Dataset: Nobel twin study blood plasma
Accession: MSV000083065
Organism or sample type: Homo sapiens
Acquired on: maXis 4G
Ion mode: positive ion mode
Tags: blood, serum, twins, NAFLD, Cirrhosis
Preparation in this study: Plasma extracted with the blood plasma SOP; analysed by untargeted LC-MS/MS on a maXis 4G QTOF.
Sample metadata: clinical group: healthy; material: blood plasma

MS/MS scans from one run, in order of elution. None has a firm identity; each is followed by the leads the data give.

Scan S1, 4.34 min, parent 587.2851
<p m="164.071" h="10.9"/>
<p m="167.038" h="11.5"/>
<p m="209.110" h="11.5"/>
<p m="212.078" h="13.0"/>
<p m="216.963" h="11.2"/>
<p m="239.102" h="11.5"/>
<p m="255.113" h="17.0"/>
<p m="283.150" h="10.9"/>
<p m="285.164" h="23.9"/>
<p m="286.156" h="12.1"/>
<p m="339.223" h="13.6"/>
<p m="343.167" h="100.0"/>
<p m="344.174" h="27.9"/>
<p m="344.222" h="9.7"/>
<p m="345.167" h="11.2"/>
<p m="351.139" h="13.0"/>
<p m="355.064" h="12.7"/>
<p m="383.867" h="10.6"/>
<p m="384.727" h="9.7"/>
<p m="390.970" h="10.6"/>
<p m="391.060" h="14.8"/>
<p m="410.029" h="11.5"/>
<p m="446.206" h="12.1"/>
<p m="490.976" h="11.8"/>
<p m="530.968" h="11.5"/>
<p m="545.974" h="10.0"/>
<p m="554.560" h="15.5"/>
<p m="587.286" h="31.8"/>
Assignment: Ion formula probably C33H39N4O6+. A better scan would help confirm this.

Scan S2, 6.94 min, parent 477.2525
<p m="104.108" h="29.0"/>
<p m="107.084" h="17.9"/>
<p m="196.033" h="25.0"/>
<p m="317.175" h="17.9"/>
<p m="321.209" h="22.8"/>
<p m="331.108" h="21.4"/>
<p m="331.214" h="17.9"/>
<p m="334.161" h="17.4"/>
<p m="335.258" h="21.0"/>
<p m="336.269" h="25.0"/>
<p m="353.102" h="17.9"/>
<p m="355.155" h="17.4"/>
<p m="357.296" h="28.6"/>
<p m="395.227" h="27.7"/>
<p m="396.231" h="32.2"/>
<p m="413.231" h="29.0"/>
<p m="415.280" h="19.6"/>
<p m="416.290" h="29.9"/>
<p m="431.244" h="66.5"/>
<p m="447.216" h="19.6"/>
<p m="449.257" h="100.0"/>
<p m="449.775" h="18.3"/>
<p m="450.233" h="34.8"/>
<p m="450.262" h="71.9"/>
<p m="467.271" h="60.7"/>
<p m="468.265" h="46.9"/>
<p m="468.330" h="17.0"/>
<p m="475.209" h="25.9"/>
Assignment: Neutral losses: CO to 449.257. Fragments with one fitting formula: 104.108 C5H14NO+.

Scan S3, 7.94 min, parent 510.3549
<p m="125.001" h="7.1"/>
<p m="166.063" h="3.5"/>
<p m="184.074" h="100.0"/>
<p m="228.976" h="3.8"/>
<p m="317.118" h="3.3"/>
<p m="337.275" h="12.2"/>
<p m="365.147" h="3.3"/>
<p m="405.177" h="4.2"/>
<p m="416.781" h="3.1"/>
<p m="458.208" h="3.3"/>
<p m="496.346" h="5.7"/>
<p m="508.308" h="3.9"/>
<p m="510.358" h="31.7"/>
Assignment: Ion formula probably C25H53NO7P+. Likely class: Glycerophospholipids. Confidence 0.65.
Assigned peaks: 184.074: C5H15NO4P+; 510.358: C25H53NO7P+ (precursor)
